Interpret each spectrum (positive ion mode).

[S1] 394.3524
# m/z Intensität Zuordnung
349.295 100 C19H41O5+ loss of C2H7N
89.060 99
85.101 96 C6H13+
133.086 34
394.351 29 C21H48NO5+ (precursor)
273.242 25
185.190 16 C12H25O+
229.217 15
141.164 14 C10H21+
99.117 13 C7H15+
ID: Likely formula C21H44O5 ([M+NH4]+, ion C21H48NO5+). This scan alone may not settle the call. Confidence 0.84. RT = 10.7 min

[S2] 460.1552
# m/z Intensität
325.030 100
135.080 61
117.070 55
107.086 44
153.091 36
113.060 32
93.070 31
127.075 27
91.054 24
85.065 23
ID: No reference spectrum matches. No confident formula. Small ions: 153.091 C9H13O2+, 135.080 C9H11O+, 127.075 C7H11O2+, 117.070 C9H9+, 113.060 C6H9O2+, 107.086 C8H11+, 93.070 C7H9+, 91.054 C7H7+, 85.065 C5H9O+. Possible markers: 91.054 (benzyl or tropylium). RT = 10.6 min

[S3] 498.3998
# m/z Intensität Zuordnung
89.060 100 C4H9O2+
85.101 43 C6H13+
229.216 21 C14H29O2+
133.086 18 C6H13O3+
177.112 11 C8H17O4+
117.091 10 C6H13O2+
87.044 8 C4H7O2+
131.107 8 C7H15O2+
83.086 6 C6H11+
273.242 6 C16H33O3+
ID: Tentatively CCCCCCCCCCCOCCOCCOCCOCCOCCOCCOCCO or a related isomer (C25H52O8, [M+NH4]+). Class: Organooxygen compounds. Confidence 0.51. RT = 10.6 min

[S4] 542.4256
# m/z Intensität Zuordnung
89.060 100 C4H9O2+
85.101 39 C6H13+
133.086 31 C6H13O3+
229.216 16 C14H29O2+
131.107 14 C7H15O2+
273.242 8 C16H33O3+
87.044 8 C4H7O2+
177.112 7 C8H17O4+
239.149 6 C10H23O6+
141.164 5 C10H21+
ID: Tentatively CCCCCCCCCCCOCCOCCOCCOCCOCCOCCOCCOCCO or a related isomer (C27H56O9, [M+NH4]+). Class: Organooxygen compounds. Confidence 0.50. RT = 10.6 min

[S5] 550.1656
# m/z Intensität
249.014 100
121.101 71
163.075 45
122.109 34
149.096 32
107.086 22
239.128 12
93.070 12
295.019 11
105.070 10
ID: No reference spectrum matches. No confident formula. Small ions: 149.096 C10H13O+, 121.101 C9H13+, 107.086 C8H11+, 105.070 C8H9+, 93.070 C7H9+. RT = 10.6 min

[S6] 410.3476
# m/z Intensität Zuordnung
89.060 100
85.101 39 C6H13+
229.216 14
177.112 10
133.086 10
393.321 9 C21H45O6+ loss of NH3
83.086 7 C6H11+
87.044 7 C4H7O2+
131.107 6 C7H15O2+
117.091 4
ID: Tentatively 2-[2-[2-[2-(2-undecoxyethoxy)ethoxy]ethoxy]ethoxy]ethanol, CCCCCCCCCCCOCCOCCOCCOCCOCCO or a related isomer (C21H44O6, [M+NH4]+). Class: Organooxygen compounds. Confidence 0.51. RT = 10.6 min

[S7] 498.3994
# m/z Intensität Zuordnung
89.060 100 C4H9O2+
133.086 68 C6H13O3+
85.101 66 C6H13+
177.112 28 C8H17O4+
283.175 25 C12H27O7+
481.373 8 C25H53O8+ loss of NH3
243.232 7 C15H31O2+
103.075 7 C5H11O2+
87.044 7 C4H7O2+
99.117 5 C7H15+
ID: Tentatively CCCCCCCCCCCOCCOCCOCCOCCOCCOCCOCCO or a related isomer (C25H52O8, [M+NH4]+). Class: Organooxygen compounds. Confidence 0.50. RT = 10.7 min

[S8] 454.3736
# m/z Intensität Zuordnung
89.060 100 C4H9O2+
85.101 70 C6H13+
133.086 30 C6H13O3+
117.091 20 C6H13O2+
273.242 16
229.216 11 C14H29O2+
87.044 11 C4H7O2+
83.086 11 C6H11+
437.347 8 C23H49O7+ loss of NH3
177.112 7 C8H17O4+
ID: Tentatively CCCCCCCCCCCOCCOCCOCCOCCOCCOCCO or a related isomer (C23H48O7, [M+NH4]+). Class: Organooxygen compounds. Confidence 0.51. RT = 10.6 min

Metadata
Source given for the study: environmental samples
MS platform: Q Exactive
Study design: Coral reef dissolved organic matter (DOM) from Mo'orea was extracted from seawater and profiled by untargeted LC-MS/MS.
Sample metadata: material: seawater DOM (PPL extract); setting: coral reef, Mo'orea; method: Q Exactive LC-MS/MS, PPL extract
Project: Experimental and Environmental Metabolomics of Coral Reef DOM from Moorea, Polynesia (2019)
